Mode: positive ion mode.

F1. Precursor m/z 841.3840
841.385 : 100 "C39H62NaO18+ (precursor)"
839.408 : 38
837.420 : 4
783.353 : 5
782.364 : 13
781.359 : 45 "C37H58NaO16+ (C2H4O2 lost)"
780.389 : 6 "C38H61NaO15+•"
779.372 : 6 "C36H59O18+ (C3H3Na lost)"
721.337 : 11 "C35H54NaO14+"
661.340 : 5
601.303 : 9
502.288 : 8 "C27H43NaO7+•"
481.250 : 8
399.248 : 5 "C23H36NaO4+"
339.230 : 7
281.216 : 5
279.209 : 23
250.170 : 5 "C19H22+•"
173.134 : 5
171.118 : 5
169.097 : 5
167.087 : 6
What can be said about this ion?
Ion formula probably C39H62NaO18+. Another ion of the same compound would help confirm this. Elutes at 6.0 min.

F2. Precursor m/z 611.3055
611.305 : 100 "C29H48NaO12+ (precursor)"
609.323 : 14
608.329 : 2
552.285 : 5
551.282 : 11 "C27H44NaO10+ (C2H4O2 lost)"
550.303 : 2
492.266 : 7 "C25H41NaO8+•"
491.264 : 10 "C27H39O8+"
431.238 : 4 "C23H36NaO6+"
372.218 : 2
371.215 : 4
311.199 : 2
229.194 : 5 "C17H25+"
199.134 : 2
188.106 : 2
174.138 : 2
173.134 : 2
159.120 : 3
147.121 : 2
89.060 : 3 "C4H9O2+"
87.044 : 2 "C4H7O2+"
80.058 : 2
What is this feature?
Ion formula probably C29H48NaO12+. A better scan would help confirm this. Elutes at 6.0 min.

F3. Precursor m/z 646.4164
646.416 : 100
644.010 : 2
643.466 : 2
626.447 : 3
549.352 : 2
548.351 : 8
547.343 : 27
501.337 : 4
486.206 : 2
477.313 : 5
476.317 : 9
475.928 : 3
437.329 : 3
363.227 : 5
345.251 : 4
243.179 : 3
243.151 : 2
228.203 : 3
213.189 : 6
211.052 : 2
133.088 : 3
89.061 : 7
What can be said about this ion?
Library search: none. No formula scored well. Elutes at 6.0 min.

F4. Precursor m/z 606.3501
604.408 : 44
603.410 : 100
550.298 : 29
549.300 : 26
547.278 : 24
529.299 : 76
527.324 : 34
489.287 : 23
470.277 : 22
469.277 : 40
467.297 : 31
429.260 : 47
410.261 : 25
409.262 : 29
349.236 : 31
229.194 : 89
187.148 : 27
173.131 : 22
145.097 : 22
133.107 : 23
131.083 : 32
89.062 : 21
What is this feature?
Ion formula probably C29H52NO12+. A better scan would help confirm this. Elutes at 6.0 min.

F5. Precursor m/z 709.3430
709.339 : 100 "C34H54NaO14+ (precursor)"
707.716 : 5
707.438 : 7
706.449 : 6
705.956 : 6
702.932 : 5
650.907 : 5
650.331 : 7 "C34H50O12+•"
649.315 : 13 "C32H50NaO12+ (C2H4O2 lost)"
591.301 : 11
590.288 : 5
589.292 : 7
529.275 : 13 "C28H42NaO8+"
522.297 : 5
465.307 : 7 "C23H45O9+"
449.284 : 5 "C24H42NaO6+"
409.229 : 10
366.192 : 5
307.261 : 6
295.685 : 5
193.121 : 5 "C12H17O2+"
133.087 : 10
Identity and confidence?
Ion formula probably C34H54NaO14+. A better scan would help confirm this. Elutes at 6.1 min.

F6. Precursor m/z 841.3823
841.384 : 100 "C39H62NaO18+ (precursor)"
839.402 : 32
838.533 : 3
838.408 : 3
837.436 : 3
782.371 : 9
781.365 : 14
779.380 : 6 "C38H60NaO15+ (CH2O3 lost)"
777.358 : 3
721.344 : 8 "C37H53O14+"
719.369 : 3
539.297 : 4 "C30H44NaO7+"
502.293 : 4 "C29H42O7+•"
481.266 : 3 "C22H41O11+"
399.262 : 3
385.186 : 4 "C19H29O8+"
340.231 : 3
339.235 : 5 "C16H35O7+"
279.210 : 5 "C21H27+"
171.118 : 3
170.118 : 3
147.117 : 3 "C11H15+"
Identity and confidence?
Ion formula probably C39H62NaO18+. Another ion of the same compound would help confirm this. Elutes at 6.1 min.

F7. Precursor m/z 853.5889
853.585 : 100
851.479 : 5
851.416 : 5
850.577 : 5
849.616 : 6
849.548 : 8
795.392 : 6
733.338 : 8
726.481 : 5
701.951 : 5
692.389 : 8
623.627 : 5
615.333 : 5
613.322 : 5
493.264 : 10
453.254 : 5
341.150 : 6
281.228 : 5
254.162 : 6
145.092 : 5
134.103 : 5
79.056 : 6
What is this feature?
Ion formula probably C42H86NaO15+. Another ion of the same compound would help confirm this. Elutes at 6.1 min.

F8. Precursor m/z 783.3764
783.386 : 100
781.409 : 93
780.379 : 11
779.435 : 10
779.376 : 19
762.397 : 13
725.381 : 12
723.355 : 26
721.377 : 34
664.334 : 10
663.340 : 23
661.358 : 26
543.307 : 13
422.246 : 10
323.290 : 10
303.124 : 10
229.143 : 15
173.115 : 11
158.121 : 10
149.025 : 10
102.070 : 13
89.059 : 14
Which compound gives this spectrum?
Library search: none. No formula scored well. Mass differences fit C2H4O2 to 723.355. Small ions: 89.059 C4H9O2+. Elutes at 6.1 min.

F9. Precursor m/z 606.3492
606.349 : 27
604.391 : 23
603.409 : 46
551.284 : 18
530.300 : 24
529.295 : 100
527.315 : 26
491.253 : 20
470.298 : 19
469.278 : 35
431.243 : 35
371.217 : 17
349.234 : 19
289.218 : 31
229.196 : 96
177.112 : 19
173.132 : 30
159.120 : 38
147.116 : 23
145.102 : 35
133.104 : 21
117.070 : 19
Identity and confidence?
Ion formula probably C29H52NO12+. A better scan would help confirm this. Elutes at 6.0 min.

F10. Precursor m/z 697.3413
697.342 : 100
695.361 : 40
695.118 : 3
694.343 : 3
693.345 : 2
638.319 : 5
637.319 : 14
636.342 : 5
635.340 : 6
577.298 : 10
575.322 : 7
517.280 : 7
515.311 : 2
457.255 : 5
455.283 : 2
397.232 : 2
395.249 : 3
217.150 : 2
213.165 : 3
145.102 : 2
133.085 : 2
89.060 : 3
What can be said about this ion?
Ion formula probably C33H54NaO14+. A better scan would help confirm this. Elutes at 6.1 min.

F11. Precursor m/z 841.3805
841.383 : 100 "C39H62NaO18+ (precursor)"
839.491 : 5
839.403 : 37
837.371 : 5
782.371 : 10
781.360 : 27 "C37H58NaO16+ (C2H4O2 lost)"
779.385 : 9 "C38H60NaO15+ (CH2O3 lost)"
760.391 : 5 "C37H60O16+•"
722.343 : 7 "C35H55NaO14+•"
721.351 : 16
719.367 : 6
659.359 : 6
504.294 : 6 "C25H44O10+•"
503.285 : 5 "C25H43O10+"
502.293 : 12 "C29H42O7+•"
481.262 : 9
479.305 : 6
340.235 : 5 "C21H33NaO2+•"
339.290 : 4 "C21H39O3+"
339.241 : 4
280.221 : 5
279.211 : 12 "C21H27+"
Which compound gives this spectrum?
Ion formula probably C39H62NaO18+. Another ion of the same compound would help confirm this. Elutes at 6.0 min.

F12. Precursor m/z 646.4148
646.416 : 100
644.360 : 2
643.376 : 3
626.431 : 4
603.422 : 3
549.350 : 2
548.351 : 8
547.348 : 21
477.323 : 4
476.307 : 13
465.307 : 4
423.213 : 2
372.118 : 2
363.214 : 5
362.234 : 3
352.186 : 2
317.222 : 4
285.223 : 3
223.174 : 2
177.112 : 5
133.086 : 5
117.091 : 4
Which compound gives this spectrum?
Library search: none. No formula scored well. Small ions: 117.091 C6H13O2+. Elutes at 6.0 min.

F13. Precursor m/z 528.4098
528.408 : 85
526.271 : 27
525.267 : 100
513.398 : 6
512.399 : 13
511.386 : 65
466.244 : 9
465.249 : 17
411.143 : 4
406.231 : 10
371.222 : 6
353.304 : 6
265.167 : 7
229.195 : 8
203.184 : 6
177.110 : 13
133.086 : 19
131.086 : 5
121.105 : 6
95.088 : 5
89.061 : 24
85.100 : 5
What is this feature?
Ion formula probably C26H58NO9+. A better scan would help confirm this. Elutes at 6.0 min.

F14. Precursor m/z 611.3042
611.301 : 100 "C29H48NaO12+ (precursor)"
609.321 : 30
608.322 : 5
552.283 : 11
551.284 : 32
549.310 : 9
492.266 : 7
491.264 : 17 "C27H39O8+"
489.280 : 9 "C26H42NaO7+"
431.248 : 6 "C18H39O11+"
430.259 : 4
371.213 : 3
229.195 : 6 "C17H25+"
221.139 : 3 "C10H21O5+"
177.115 : 3
161.130 : 3
159.118 : 3
159.020 : 3
147.118 : 7
145.099 : 3
133.084 : 3
117.069 : 5 "C9H9+"
Which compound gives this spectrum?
Ion formula probably C29H48NaO12+. A better scan would help confirm this. Elutes at 6.0 min.

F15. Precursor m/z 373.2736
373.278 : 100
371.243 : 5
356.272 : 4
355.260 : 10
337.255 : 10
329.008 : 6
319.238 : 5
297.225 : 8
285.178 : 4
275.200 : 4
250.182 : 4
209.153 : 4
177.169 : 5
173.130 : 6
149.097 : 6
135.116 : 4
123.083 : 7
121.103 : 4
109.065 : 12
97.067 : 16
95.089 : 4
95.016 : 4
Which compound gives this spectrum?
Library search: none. No formula scored well. Small ions: 135.116 C10H15+, 109.065 C7H9O+. Elutes at 6.0 min.

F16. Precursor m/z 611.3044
611.305 : 100 "C29H48NaO12+ (precursor)"
609.322 : 37
608.309 : 4
581.694 : 3
552.288 : 10
551.286 : 21 "C29H43O10+ (H5NaO2 lost)"
550.324 : 4
549.304 : 10 "C28H46NaO9+ (CH2O3 lost)"
491.261 : 17
489.288 : 7 "C21H45O12+"
432.252 : 5
431.246 : 13 "C18H39O11+"
429.261 : 9
371.212 : 6
289.226 : 3
229.196 : 13 "C17H25+"
155.093 : 3
147.114 : 3
137.095 : 4
133.085 : 4
89.061 : 5
79.053 : 3 "C6H7+"
Which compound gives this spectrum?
Ion formula probably C29H48NaO12+. A better scan would help confirm this. Elutes at 6.0 min.

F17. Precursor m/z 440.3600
440.354 : 22 "C22H50NO7+ (precursor)"
438.245 : 9
424.338 : 20
423.332 : 100 "C22H47O7+ (NH3 lost)"
380.213 : 7
379.210 : 28
283.176 : 35 "C12H27O7+"
265.165 : 7
229.211 : 5
203.180 : 8 "C15H23+"
195.123 : 7 "C8H19O5+"
185.192 : 8
178.168 : 13
177.164 : 42 "C13H21+"
177.109 : 12
135.119 : 11
133.088 : 12
121.103 : 15
107.086 : 11 "C8H11+"
93.072 : 6
89.061 : 18
85.101 : 12 "C6H13+"
Best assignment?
Ion C22H50NO7+, likely [M+NH4]+ of C22H46O7; structure open. A better scan would help confirm this. Elutes at 6.0 min.
Possible structures for C22H46O7 [M+NH4]+ (probability): CCCCCCCCCCOCCOCCOCCOCCOCCOCCO 0.27; CCCCCCC(CCC)OCCOCCOCCOCCOCCOCCO 0.05; something else 0.68

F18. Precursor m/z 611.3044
611.303 : 100 "C29H48NaO12+ (precursor)"
609.696 : 2
609.327 : 19
608.321 : 2
552.286 : 6
551.283 : 17
492.265 : 3
491.262 : 13
489.292 : 3 "C21H45O12+"
431.238 : 8 "C23H36NaO6+"
371.221 : 6
229.194 : 6 "C17H25+"
201.162 : 2
177.113 : 3 "C8H17O4+"
173.134 : 3
161.131 : 2 "C12H17+"
159.115 : 2
147.117 : 2 "C11H15+"
145.099 : 2
144.074 : 2
121.104 : 2
117.072 : 2
What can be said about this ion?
Ion formula probably C29H48NaO12+. A better scan would help confirm this. Elutes at 6.0 min.

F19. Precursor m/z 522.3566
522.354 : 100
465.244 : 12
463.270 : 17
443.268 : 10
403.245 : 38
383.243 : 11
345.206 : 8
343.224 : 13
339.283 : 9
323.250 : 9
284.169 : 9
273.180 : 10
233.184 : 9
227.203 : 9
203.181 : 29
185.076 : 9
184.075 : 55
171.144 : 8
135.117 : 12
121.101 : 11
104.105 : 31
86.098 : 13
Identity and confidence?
Ion formula probably C26H53NO7P+. Elutes at 6.0 min.

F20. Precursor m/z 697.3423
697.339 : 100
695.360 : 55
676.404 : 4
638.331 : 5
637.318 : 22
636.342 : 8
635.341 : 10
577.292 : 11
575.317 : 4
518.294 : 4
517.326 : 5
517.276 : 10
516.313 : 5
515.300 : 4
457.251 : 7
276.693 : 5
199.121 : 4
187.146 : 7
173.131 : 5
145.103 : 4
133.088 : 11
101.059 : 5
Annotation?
Ion formula probably C33H54NaO14+. A better scan would help confirm this. Elutes at 6.1 min.

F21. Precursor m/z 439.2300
439.231 : 100 "C21H36NaO8+ (precursor)"
437.257 : 11
424.332 : 4
423.332 : 24
380.206 : 4
379.209 : 7 "C19H32NaO6+ (C2H4O2 lost)"
377.232 : 4
320.197 : 3
319.196 : 5
317.215 : 4
283.175 : 14 "C12H27O7+"
261.223 : 3
229.215 : 2 "C14H29O2+"
178.165 : 3
177.163 : 15 "C13H21+"
177.111 : 5 "C8H17O4+"
135.117 : 3 "C10H15+"
133.086 : 8
121.100 : 5 "C9H13+"
119.087 : 2
93.070 : 6 "C7H9+"
89.060 : 11 "C4H9O2+"
Which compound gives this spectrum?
Ion C21H36NaO8+, likely [M+Na]+ of C21H36O8; structure open. Elutes at 6.0 min.

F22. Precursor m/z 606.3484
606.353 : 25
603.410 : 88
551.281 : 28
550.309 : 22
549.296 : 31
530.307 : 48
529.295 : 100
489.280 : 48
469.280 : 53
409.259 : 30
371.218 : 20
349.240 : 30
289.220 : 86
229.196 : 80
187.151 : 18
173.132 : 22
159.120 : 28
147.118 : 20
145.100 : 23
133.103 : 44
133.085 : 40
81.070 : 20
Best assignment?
Ion formula probably C29H52NO12+. A better scan would help confirm this. Elutes at 6.0 min.

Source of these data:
Species: Homo sapiens
Acquired on: maXis impact HD
Preparation in this study: Fecal swabs extracted with 90% ethanol, sonicated, dried and resuspended. Reverse-phase UHPLC (Kinetex C18) with a Bruker maXis Impact HD qTOF, positive ESI, data-dependent MS/MS, 13 min gradient.
Method: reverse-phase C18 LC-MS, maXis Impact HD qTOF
Material: stool (fecal swab)
Extract: 90% ethanol-water
Dataset: American Gut Phase 1 - Metabolomics
MassIVE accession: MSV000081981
